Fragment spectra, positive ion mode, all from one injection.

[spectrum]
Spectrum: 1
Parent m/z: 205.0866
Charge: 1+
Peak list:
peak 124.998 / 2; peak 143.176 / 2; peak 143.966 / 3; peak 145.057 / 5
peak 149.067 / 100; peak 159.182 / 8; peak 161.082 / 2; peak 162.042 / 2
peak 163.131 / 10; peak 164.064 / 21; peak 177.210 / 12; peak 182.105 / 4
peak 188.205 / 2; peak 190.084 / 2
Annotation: Composition C12H13O3+; not identified further. A better scan would help confirm this. Much of the strong signal is not assigned to this ion. RT = 1939 s

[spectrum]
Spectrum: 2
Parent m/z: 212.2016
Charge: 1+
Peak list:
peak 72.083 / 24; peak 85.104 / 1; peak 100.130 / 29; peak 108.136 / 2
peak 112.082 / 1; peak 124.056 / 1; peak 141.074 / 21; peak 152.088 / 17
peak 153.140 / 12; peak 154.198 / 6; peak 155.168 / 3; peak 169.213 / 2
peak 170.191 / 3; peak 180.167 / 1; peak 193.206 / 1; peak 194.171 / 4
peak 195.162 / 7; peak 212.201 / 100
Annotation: Ion formula probably C13H26NO+. A better scan would help confirm this. RT = 2005 s

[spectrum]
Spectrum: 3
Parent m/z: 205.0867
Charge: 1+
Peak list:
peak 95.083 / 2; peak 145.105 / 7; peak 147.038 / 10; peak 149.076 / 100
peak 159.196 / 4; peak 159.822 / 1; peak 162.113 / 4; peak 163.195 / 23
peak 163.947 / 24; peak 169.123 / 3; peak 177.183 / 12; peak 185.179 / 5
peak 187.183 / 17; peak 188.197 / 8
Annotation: Ion formula probably C12H13O3+. A better scan would help confirm this. RT = 2007 s

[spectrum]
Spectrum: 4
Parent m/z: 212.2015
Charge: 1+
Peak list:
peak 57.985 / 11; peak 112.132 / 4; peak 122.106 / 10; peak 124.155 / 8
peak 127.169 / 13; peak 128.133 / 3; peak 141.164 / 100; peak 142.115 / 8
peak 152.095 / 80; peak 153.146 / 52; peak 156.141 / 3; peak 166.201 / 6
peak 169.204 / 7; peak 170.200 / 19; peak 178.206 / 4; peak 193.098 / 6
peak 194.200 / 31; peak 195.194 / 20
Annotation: Ion formula probably C13H26NO+. RT = 1926 s

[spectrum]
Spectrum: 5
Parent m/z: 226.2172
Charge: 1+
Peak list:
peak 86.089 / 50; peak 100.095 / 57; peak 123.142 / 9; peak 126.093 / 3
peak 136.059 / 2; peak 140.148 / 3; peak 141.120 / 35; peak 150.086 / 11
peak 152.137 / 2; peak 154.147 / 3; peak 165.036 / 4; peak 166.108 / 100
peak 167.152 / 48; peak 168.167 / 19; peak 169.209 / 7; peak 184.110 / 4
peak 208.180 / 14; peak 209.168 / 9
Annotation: Ion formula probably C14H28NO+. A better scan would help confirm this. Much of the strong signal is not assigned to this ion. RT = 1935 s

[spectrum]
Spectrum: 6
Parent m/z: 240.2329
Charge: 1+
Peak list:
peak 100.125 / 100; peak 123.151 / 10; peak 140.156 / 4; peak 150.184 / 3
peak 154.130 / 12; peak 164.160 / 21; peak 169.207 / 9; peak 179.143 / 4
peak 180.141 / 69; peak 181.196 / 96 "C13H25+ (C2H5NO lost)"; peak 194.115 / 5; peak 198.242 / 7
peak 222.174 / 16; peak 223.212 / 17
Annotation: Ion formula probably C15H30NO+. A better scan would help confirm this. RT = 1917 s

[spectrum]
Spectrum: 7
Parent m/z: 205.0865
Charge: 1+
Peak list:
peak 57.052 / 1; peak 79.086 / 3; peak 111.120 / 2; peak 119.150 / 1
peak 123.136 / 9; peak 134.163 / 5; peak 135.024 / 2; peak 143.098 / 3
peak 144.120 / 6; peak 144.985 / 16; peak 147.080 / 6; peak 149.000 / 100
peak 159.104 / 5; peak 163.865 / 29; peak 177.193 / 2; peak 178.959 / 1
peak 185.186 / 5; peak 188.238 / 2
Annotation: Composition C12H13O3+; not identified further. A better scan would help confirm this. Much of the strong signal is not assigned to this ion. RT = 1950 s

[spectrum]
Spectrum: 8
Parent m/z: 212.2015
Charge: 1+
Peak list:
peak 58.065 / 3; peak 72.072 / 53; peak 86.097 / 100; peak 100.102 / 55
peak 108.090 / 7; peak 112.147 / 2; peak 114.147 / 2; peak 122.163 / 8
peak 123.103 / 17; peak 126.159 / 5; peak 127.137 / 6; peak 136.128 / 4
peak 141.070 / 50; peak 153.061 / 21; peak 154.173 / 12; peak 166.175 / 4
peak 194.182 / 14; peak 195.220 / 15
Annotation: Likely formula C13H25NO ([M+H]+, ion C13H26NO+). RT = 1938 s

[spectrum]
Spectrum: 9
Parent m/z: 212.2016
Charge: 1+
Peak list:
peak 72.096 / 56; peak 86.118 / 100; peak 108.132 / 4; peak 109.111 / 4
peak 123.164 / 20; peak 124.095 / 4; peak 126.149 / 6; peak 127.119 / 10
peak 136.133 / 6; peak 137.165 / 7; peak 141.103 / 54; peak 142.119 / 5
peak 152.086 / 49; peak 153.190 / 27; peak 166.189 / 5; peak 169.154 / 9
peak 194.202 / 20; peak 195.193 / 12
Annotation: Ion formula probably C13H26NO+. RT = 1971 s

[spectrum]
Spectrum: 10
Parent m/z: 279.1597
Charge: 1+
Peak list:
peak 92.106 / 2; peak 96.030 / 2; peak 109.101 / 2; peak 137.951 / 1
peak 149.024 / 100 "C8H5O3+"; peak 219.960 / 2; peak 274.958 / 2
Annotation: Tentatively Dibutyl phthalate, CCCCOC(=O)c1ccccc1C(=O)OCCCC or a related isomer (C16H22O4, [M+H]+). Class: Benzene and substituted derivatives. RT = 2009 s.
Ranked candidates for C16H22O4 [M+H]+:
- 52% Dibutyl phthalate, CCCCOC(=O)c1ccccc1C(=O)OCCCC
- 7% Diisobutyl phthalate, CC(C)COC(=O)c1ccccc1C(=O)OCC(C)C
- 6% Octyl hydrogen phthalate, CCCCCCCCOC(=O)c1ccccc1C(=O)O
- 35% not listed

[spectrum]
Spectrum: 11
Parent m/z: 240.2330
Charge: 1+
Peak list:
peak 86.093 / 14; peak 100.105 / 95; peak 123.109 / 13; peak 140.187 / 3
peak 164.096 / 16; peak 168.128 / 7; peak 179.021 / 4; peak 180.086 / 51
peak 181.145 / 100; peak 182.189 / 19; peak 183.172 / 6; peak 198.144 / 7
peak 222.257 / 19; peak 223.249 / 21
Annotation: Ion formula probably C15H30NO+. A better scan would help confirm this. RT = 1940 s

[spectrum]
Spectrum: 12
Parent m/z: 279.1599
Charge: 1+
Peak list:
peak 129.834 / 1; peak 149.024 / 100 "C8H5O3+"; peak 178.203 / 2; peak 212.203 / 1
peak 219.187 / 2; peak 279.156 / 5
Annotation: Likely formula C16H22O4 ([M+H]+, ion C16H23O4+). RT = 1998 s.
Ranked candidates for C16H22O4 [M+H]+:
- 34% Dibutyl phthalate, CCCCOC(=O)c1ccccc1C(=O)OCCCC
- 6% Diisobutyl phthalate, CC(C)COC(=O)c1ccccc1C(=O)OCC(C)C
- 6% Octyl hydrogen phthalate, CCCCCCCCOC(=O)c1ccccc1C(=O)O
- 54% not listed

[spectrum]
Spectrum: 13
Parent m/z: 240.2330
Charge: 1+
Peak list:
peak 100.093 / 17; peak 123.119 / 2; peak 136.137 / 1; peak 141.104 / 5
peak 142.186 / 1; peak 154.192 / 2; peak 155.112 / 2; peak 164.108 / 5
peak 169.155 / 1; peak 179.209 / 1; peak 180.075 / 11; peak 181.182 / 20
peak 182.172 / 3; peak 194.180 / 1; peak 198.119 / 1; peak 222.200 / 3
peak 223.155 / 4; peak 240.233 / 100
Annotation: Ion formula probably C15H30NO+. A better scan would help confirm this. RT = 1951 s

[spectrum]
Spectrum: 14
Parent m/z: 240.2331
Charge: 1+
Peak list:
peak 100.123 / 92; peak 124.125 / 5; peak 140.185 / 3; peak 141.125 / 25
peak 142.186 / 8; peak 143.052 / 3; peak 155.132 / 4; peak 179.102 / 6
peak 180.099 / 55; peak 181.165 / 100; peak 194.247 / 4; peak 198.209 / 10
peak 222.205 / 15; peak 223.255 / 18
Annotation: Ion formula probably C15H30NO+. A better scan would help confirm this. RT = 2006 s

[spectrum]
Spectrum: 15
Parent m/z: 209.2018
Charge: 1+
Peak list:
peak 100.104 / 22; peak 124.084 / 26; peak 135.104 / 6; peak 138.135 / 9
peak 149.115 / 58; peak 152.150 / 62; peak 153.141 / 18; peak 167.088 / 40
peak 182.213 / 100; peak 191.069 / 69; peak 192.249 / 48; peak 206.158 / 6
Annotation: Ion formula probably C13H25N2+. A better scan would help confirm this. RT = 1945 s

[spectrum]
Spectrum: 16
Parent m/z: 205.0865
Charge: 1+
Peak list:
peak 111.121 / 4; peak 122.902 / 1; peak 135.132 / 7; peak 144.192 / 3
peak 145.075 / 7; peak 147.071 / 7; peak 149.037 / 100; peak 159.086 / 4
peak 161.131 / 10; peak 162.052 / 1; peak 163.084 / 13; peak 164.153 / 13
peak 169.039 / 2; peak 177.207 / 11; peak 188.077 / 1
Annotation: Composition C12H13O3+; not identified further. A better scan would help confirm this. RT = 1983 s

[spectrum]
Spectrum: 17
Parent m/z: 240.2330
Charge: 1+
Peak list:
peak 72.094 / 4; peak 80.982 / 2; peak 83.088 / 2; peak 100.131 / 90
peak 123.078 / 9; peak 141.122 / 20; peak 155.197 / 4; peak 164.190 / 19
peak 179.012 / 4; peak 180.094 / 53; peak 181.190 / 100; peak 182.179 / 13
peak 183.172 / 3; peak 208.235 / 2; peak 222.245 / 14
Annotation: Ion formula probably C15H30NO+. A better scan would help confirm this. RT = 1972 s

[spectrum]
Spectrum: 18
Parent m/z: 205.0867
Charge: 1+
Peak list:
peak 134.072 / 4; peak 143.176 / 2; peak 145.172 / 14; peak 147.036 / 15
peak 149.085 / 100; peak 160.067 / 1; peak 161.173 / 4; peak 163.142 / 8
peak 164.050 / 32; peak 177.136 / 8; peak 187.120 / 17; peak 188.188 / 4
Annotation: Ion formula probably C12H13O3+. A better scan would help confirm this. Much of the strong signal is not assigned to this ion. RT = 1973 s

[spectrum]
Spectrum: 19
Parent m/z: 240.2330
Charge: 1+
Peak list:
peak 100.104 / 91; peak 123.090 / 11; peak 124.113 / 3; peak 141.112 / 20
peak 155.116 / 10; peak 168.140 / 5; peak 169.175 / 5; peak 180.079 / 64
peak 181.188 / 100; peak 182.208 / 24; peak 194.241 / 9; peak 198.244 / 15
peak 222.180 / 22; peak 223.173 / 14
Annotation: Ion formula probably C15H30NO+. A better scan would help confirm this. RT = 1984 s

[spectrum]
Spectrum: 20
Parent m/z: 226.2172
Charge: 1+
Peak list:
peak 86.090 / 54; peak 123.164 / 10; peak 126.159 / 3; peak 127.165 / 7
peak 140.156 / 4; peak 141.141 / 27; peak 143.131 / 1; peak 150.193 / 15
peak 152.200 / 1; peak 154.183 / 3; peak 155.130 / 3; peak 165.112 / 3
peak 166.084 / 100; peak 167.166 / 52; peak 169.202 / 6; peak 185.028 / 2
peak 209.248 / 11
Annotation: Ion formula probably C14H28NO+. A better scan would help confirm this. RT = 1991 s

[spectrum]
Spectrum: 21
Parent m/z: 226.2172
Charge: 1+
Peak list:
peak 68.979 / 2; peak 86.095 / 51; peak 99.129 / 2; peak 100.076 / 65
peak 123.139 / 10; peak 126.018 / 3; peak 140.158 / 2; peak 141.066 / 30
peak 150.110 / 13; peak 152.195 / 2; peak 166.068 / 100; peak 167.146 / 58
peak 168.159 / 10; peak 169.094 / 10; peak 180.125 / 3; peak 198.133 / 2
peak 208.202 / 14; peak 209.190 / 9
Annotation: Low-mass fragments fit 100.076 C5H10NO+. Formula: undetermined. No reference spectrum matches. RT = 1922 s

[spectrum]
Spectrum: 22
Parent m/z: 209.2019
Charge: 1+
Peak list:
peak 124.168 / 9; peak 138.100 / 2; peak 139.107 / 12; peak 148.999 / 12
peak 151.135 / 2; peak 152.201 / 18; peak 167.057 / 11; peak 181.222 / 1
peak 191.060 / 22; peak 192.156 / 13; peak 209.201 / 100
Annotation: Ion formula probably C13H25N2+. A better scan would help confirm this. RT = 1922 s

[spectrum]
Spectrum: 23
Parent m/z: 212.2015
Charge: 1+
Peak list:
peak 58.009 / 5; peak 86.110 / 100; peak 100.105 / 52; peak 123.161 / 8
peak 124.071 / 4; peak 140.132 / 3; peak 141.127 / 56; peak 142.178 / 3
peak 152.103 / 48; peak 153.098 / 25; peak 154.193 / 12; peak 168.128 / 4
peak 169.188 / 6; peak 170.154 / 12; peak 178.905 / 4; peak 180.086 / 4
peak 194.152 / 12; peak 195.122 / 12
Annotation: Ion formula probably C13H26NO+. A better scan would help confirm this. RT = 1949 s

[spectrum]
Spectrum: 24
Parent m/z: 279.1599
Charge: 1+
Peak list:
peak 149.024 / 100 "C8H5O3+"; peak 219.186 / 2; peak 237.077 / 2; peak 279.157 / 8 "C16H23O4+ (precursor)"
Annotation: Likely formula C16H22O4 ([M+H]+, ion C16H23O4+). Class: Benzene and substituted derivatives. RT = 1975 s.
Ranked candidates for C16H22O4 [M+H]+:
- 34% Dibutyl phthalate, CCCCOC(=O)c1ccccc1C(=O)OCCCC
- 7% Octyl hydrogen phthalate, CCCCCCCCOC(=O)c1ccccc1C(=O)O
- 6% Diisobutyl phthalate, CC(C)COC(=O)c1ccccc1C(=O)OCC(C)C
- 53% not listed

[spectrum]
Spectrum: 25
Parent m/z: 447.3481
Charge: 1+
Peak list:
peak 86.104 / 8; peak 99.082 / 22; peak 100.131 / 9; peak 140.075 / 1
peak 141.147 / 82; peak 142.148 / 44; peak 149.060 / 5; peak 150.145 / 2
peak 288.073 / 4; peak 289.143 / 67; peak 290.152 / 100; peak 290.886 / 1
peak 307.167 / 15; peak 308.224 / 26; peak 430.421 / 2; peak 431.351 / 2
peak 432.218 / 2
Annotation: Ion formula probably C28H47O4+. Much of the strong signal is not assigned to this ion. RT = 1932 s

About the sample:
Species: Homo sapiens
Acquired on: LTQ Velos ETD
Study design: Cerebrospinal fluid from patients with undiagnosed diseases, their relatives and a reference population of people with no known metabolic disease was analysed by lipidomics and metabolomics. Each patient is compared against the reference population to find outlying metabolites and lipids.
Method: LC-MS/MS lipidomics, positive mode
Clinical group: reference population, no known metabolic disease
Material: cerebrospinal fluid
Project: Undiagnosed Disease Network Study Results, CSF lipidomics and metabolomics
